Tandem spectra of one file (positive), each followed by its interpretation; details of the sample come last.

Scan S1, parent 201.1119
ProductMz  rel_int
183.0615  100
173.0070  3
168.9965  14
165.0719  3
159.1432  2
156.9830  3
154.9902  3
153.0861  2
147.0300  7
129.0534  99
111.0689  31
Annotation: Best ion formula, uncertain: C10H17O4+. This scan alone may not settle the call. Much of the strong signal is not assigned to this ion. Retention 1.0 min.

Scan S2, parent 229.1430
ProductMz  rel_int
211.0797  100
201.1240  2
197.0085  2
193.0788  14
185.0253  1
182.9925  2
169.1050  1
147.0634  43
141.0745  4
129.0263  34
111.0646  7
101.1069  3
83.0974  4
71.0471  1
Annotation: Ion formula C12H21O4+; adduct and structure open. This scan alone may not settle the call. Much of the strong signal is not assigned to this ion. Retention 1.2 min.

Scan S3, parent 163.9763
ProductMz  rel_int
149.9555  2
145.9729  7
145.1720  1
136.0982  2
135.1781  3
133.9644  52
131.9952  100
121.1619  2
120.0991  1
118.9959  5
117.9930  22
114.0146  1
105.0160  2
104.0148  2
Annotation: Likely inorganic or metal-containing ion. This scan alone may not settle the call. Confidence 0.75. Retention 1.3 min.

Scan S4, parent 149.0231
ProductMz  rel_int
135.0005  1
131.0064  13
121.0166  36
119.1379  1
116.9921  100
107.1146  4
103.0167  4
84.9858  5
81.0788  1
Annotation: Best ion formula, uncertain: C8H5O3+. This scan alone may not settle the call. Much of the strong signal is not assigned to this ion. Retention 1.5 min.

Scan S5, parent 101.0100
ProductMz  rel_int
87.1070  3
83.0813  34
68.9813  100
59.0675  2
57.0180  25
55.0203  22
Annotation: Likely inorganic or metal-containing ion. This scan alone may not settle the call. Confidence 0.70. Retention 1.5 min.

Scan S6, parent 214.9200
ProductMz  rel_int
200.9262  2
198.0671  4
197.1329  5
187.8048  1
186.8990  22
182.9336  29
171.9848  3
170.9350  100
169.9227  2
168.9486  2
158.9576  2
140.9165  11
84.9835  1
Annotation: Likely inorganic or metal-containing ion. Confidence 0.80. Retention 1.6 min.

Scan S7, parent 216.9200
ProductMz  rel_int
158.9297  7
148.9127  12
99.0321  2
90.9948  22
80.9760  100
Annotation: Likely inorganic or metal-containing ion. Confidence 0.80. Retention 1.8 min.

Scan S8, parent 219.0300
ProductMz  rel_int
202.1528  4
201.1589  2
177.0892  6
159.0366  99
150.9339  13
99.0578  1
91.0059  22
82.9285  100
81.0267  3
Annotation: Likely inorganic or metal-containing ion. This scan alone may not settle the call. Confidence 0.78. Retention 1.8 min.

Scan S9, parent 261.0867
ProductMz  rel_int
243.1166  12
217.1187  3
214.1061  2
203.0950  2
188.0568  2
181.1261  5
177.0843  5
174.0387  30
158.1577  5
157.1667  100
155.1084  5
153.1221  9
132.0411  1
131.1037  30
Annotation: Ion formula C8H18N2NaO4S+; adduct and structure open. This scan alone may not settle the call. Much of the strong signal is not assigned to this ion. Retention 1.8 min.

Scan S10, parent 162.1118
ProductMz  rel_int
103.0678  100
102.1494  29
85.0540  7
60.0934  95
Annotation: Best ion formula, uncertain: C7H16NO3+. This scan alone may not settle the call. Much of the strong signal is not assigned to this ion. Retention 1.9 min.

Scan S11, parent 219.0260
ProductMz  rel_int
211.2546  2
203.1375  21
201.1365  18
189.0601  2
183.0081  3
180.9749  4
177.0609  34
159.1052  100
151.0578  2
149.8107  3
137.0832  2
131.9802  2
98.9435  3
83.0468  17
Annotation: Likely inorganic or metal-containing ion. This scan alone may not settle the call. Confidence 0.75. Retention 1.9 min.

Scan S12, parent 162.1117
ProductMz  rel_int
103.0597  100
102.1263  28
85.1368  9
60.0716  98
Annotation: Best ion formula, uncertain: C7H16NO3+. This scan alone may not settle the call. Much of the strong signal is not assigned to this ion. Retention 1.9 min.

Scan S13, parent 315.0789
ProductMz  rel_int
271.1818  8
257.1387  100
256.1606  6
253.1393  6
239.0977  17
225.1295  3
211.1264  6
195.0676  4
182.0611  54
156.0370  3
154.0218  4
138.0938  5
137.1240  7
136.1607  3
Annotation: Best ion formula, uncertain: C10H16N2NaO8+. This scan alone may not settle the call. Much of the strong signal is not assigned to this ion. Retention 1.9 min.

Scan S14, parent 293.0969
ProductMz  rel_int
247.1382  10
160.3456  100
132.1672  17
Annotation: Ion formula C10H17N2O8+; adduct and structure open. This scan alone may not settle the call. Much of the strong signal is not assigned to this ion. Retention 1.9 min.

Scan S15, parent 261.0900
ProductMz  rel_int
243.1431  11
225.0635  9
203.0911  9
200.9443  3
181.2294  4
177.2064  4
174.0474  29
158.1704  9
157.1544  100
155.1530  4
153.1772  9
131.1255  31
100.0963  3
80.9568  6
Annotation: Best ion formula, uncertain: C8H18N2NaO4S+. This scan alone may not settle the call. Much of the strong signal is not assigned to this ion. Retention 1.9 min.

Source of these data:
Organism or sample type: Homo sapiens
Acquired on: LTQ Orbitrap Velos (Thermo Scientific)
Sample metadata: material: maternal plasma
Project: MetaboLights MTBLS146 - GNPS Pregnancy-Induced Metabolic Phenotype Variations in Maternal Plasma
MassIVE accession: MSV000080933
